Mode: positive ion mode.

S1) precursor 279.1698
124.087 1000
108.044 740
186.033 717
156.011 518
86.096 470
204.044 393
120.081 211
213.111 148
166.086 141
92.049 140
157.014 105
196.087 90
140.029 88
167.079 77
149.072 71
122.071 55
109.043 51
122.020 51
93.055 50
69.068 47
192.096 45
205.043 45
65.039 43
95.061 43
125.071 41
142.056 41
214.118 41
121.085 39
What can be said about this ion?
Best ion formula, uncertain: C15H23N2O3+. Much of the strong signal is not assigned to this ion. Retention 213 s.

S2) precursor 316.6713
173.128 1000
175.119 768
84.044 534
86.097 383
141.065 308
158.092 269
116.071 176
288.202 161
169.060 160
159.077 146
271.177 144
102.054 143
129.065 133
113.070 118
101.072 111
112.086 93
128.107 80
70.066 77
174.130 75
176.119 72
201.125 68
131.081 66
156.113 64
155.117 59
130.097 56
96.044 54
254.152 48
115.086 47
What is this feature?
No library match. Formula: undetermined. By mass alone: 116.071 C5H10NO2+, 113.070 C5H9N2O+, 96.044 C5H6NO+, 86.097 C5H12N+, 84.044 C4H6NO+. Often a marker: 86.097 (leucine or isoleucine immonium), 84.044 (glutamate or glutamine fragment); isomers are possible. Retention 175 s.

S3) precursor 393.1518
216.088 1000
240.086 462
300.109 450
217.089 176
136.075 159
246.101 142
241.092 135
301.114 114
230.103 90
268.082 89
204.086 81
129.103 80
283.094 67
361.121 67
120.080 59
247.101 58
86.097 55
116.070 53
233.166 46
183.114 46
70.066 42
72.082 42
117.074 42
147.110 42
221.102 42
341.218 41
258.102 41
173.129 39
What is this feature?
Tentatively COC(=O)NC(C(=O)OC)C(O)Cc1c(C)nc2n(C)c3nc[nH]c3c(=O)n12 (C16H20N6O6, [M+H]+). Class: Carboxylic acids and derivatives. Retention 207 s.
Chance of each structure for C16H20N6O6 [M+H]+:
0.63 COC(=O)NC(C(=O)OC)C(O)Cc1c(C)nc2n(C)c3nc[nH]c3c(=O)n12
0.03 COC(=O)NC(CC(O)c1c(C)nc2n(C)c3nc[nH]c3c(=O)n12)C(=O)OC (in silico)
0.34 something else
Assigned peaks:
300.109 C14H14N5O3+ (loss of C2H7NO3)
268.082 C13H10N5O2+ (loss of C3H11NO4)
136.075 C8H10NO+
129.103 C6H13N2O+
120.080 C8H10N+
116.070 C5H10NO2+
86.097 C5H12N+

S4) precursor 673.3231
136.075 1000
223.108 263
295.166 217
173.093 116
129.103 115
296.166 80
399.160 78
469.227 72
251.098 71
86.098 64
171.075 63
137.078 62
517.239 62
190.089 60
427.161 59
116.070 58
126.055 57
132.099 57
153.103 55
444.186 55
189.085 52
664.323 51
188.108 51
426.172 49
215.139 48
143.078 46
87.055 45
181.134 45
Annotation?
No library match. Formula: undetermined. By mass alone: 136.075 C8H10NO+, 126.055 C6H8NO2+, 116.070 C5H10NO2+. Often a marker: 136.075 (tyrosine immonium); isomers are possible. Retention 214 s.

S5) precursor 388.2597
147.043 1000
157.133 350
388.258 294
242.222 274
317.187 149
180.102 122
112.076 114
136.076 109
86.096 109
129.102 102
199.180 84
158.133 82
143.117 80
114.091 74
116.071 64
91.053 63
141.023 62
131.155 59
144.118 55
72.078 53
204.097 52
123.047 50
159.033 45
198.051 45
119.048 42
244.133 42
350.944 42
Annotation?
Best ion formula, uncertain: C22H34N3O3+. Retention 216 s.
Assigned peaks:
388.258 C22H34N3O3+ (precursor)
244.133 C15H18NO2+ (loss of C7H16N2O)
242.222 C13H28N3O+ (loss of C9H6O2)
199.180 C11H23N2O+ (loss of C11H11NO2)
157.133 C8H17N2O+
147.043 C9H7O2+
143.117 C7H15N2O+
136.076 C8H10NO+
129.102 C6H13N2O+
116.071 C5H10NO2+
114.091 C6H12NO+
112.076 C6H10NO+
91.053 C7H7+
86.096 C5H12N+

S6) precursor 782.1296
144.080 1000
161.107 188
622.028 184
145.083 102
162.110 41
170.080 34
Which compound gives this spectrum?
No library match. Formula: undetermined. By mass alone: 161.107 C10H13N2+, 144.080 C10H10N+. Retention 179 s.

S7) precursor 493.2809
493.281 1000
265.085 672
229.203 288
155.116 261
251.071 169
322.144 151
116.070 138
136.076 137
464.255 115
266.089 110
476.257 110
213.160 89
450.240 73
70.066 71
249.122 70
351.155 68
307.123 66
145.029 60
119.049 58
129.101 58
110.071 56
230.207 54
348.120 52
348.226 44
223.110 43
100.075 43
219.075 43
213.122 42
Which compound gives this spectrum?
C28H37N4O4+; most likely C28H36N4O4 as [M+H]+. No structure assigned. A better scan would help confirm this. Retention 215 s.
Chance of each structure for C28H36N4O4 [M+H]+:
0.22 O=C1C2c3cc(ccc3OC2c2ccc(O)cc2)C2CC(O)=NCCCN1CCCCNCCCN2
0.12 O=C1CC2NCCCNCCCCN(CCCN1)C(=O)C=Cc1ccc(O)c(c1)Oc1ccc2cc1
0.12 O=C1CC2NCCCNCCCCN(CCCN1)C(=O)C1c3c(cccc32)OC1c1ccc(O)cc1
0.54 something else
Assigned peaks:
493.281 C28H37N4O4+ (precursor)
464.255 C27H34N3O4+ (loss of CH3N)
348.226 C19H30N3O3+ (loss of C9H7NO)
265.085 C17H13O3+
251.071 C16H11O3+
249.122 C13H17N2O3+
223.110 C16H15O+
213.122 C10H17N2O3+
155.116 C8H15N2O+
145.029 C9H5O2+
136.076 C8H10NO+
129.101 C6H13N2O+
119.049 C8H7O+
116.070 C5H10NO2+
110.071 C5H8N3+
100.075 C5H10NO+

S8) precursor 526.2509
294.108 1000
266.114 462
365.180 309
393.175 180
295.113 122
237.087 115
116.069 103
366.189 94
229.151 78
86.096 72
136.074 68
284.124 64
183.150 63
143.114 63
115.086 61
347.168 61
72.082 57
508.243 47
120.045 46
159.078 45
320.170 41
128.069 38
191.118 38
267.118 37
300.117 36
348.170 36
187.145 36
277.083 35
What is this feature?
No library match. Formula: undetermined. By mass alone: 115.086 C5H11N2O+, 86.096 C5H12N+. Retention 205 s.

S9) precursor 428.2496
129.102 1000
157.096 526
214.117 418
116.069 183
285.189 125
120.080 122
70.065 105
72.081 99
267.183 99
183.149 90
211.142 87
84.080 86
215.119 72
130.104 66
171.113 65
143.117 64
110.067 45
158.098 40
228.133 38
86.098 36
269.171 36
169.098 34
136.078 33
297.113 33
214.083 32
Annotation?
Tentatively CC(C)C(NC(=O)CN)C(=O)NCC(=O)NC(C(=O)N1CCCC1C(=O)O)C(C)C or a related isomer (C19H33N5O6, [M+H]+). Class: Polypeptides. Retention 203 s.
Chance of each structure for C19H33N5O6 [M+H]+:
0.59 CC(C)C(NC(=O)CN)C(=O)NCC(=O)NC(C(=O)N1CCCC1C(=O)O)C(C)C
0.41 something else
Assigned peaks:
214.117 C9H16N3O3+
183.149 C10H19N2O+
171.113 C8H15N2O2+
157.096 C7H13N2O2+
143.117 C7H15N2O+
129.102 C6H13N2O+
120.080 C8H10N+
84.080 C5H10N+
72.081 C4H10N+
70.065 C4H8N+

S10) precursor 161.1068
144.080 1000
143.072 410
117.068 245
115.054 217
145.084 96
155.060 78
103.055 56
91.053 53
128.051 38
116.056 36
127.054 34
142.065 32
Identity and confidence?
[M+H]+ of C10H12N2, probably Tryptamine, NCCc1c[nH]c2ccccc12. Class: Indoles and derivatives. Retention 179 s.
Chance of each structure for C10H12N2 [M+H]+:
0.83 Tryptamine, NCCc1c[nH]c2ccccc12
0.17 something else
Assigned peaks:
144.080 C10H10N+ (loss of NH3)
143.072 C10H9N+•
115.054 C9H7+ (loss of CH6N2)
103.055 C8H7+ (loss of C2H6N2)
91.053 C7H7+ (loss of C3H6N2)

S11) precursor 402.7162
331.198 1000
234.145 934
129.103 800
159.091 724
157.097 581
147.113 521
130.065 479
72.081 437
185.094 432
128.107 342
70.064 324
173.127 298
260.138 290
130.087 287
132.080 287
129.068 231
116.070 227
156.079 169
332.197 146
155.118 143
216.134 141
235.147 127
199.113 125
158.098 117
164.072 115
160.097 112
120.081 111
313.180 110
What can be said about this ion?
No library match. Formula: undetermined. By mass alone: 159.091 C10H11N2+, 155.118 C8H15N2O+, 132.080 C9H10N+, 130.065 C9H8N+, 128.107 C7H14NO+, 120.081 C8H10N+, 116.070 C5H10NO2+, 72.081 C4H10N+. Often a marker: 159.091 (tryptophan immonium), 130.065 (indole methylene); isomers are possible. Retention 198 s.

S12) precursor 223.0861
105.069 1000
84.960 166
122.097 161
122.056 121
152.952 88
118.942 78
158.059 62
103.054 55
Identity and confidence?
Best ion formula, uncertain: C14H11N2O+. Retention 101 s.

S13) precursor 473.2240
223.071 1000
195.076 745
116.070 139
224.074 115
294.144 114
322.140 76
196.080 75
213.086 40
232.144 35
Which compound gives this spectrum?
Best ion formula, uncertain: C20H33N4O9+. This ion alone may not settle the call. Retention 185 s.
Assigned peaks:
294.144 C14H20N3O4+ (loss of C6H13NO5)
223.071 C10H11N2O4+
213.086 C9H13N2O4+
195.076 C9H11N2O3+
116.070 C5H10NO2+

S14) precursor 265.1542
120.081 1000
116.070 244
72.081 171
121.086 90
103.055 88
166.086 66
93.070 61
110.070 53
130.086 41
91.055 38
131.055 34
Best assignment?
[M+H]+ of C14H20N2O3; probably Phenylalanylvaline, CC(C)C(NC(=O)C(N)Cc1ccccc1)C(=O)O or a near isomer. Class: Carboxylic acids and derivatives. Retention 198 s.
Chance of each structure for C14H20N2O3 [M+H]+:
0.76 Phenylalanylvaline, CC(C)C(NC(=O)C(N)Cc1ccccc1)C(=O)O
0.24 something else
Assigned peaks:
166.086 C9H12NO2+ (loss of C5H9NO)
130.086 C6H12NO2+ (loss of C8H9NO)
120.081 C8H10N+ (loss of C6H11NO3)
116.070 C5H10NO2+ (loss of C9H11NO)
103.055 C8H7+ (loss of C6H14N2O3)
93.070 C7H9+ (loss of C7H12N2O3)
72.081 C4H10N+ (loss of C10H11NO3)

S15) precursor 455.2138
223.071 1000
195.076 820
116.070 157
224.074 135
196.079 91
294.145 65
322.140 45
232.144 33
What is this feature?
Best ion formula, uncertain: C20H31N4O8+. This ion alone may not settle the call. Retention 188 s.
Assigned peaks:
322.140 C15H20N3O5+ (loss of C5H11NO3)
294.145 C14H20N3O4+ (loss of C6H11NO4)
223.071 C10H11N2O4+
195.076 C9H11N2O3+
116.070 C5H10NO2+

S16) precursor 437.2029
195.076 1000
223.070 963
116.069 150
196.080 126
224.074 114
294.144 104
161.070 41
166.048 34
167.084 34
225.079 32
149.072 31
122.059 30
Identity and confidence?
Best ion formula, uncertain: C20H29N4O7+. Retention 200 s.
Assigned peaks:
294.144 C14H20N3O4+ (loss of C6H9NO3)
223.070 C10H11N2O4+
195.076 C9H11N2O3+
161.070 C9H9N2O+

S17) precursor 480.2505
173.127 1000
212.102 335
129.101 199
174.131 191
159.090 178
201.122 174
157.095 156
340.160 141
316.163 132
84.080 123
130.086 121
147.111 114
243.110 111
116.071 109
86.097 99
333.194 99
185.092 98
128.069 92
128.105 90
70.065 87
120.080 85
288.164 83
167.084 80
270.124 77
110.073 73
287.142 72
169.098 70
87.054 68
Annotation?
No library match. Formula: undetermined. By mass alone: 130.086 C6H12NO2+, 120.080 C8H10N+, 116.071 C5H10NO2+, 84.080 C5H10N+, 70.065 C4H8N+. Retention 207 s.

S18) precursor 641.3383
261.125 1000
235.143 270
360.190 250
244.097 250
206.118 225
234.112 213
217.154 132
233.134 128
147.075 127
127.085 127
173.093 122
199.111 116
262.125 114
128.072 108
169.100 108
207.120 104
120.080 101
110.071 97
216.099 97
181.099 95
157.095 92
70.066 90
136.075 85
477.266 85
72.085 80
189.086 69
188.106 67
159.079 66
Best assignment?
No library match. Formula: undetermined. By mass alone: 169.100 C13H13+, 147.075 C5H11N2O3+, 120.080 C8H10N+, 110.071 C5H8N3+. Retention 207 s.

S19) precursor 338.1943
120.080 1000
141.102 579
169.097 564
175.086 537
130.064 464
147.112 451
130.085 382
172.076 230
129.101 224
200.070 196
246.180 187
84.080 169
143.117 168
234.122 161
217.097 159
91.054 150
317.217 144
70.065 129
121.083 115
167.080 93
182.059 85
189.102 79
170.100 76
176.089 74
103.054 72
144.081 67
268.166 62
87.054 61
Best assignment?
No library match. Formula: undetermined. By mass alone: 147.112 C6H15N2O2+, 144.081 C10H10N+, 141.102 C7H13N2O+, 130.064 C9H8N+, 120.080 C8H10N+, 103.054 C8H7+, 91.054 C7H7+, 84.080 C5H10N+, 70.065 C4H8N+. Often a marker: 130.064 (indole methylene), 120.080 (phenylalanine immonium), 84.080 (lysine or pipecolate immonium); isomers are possible. Retention 202 s.

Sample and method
Organism: Acinonyx jubatus
Instrument: maXis
Method: C18 positive ESI maXis
Health: healthy
Treatment: diet change to new meat diet
Time: DAY 5
Material: feces
Project: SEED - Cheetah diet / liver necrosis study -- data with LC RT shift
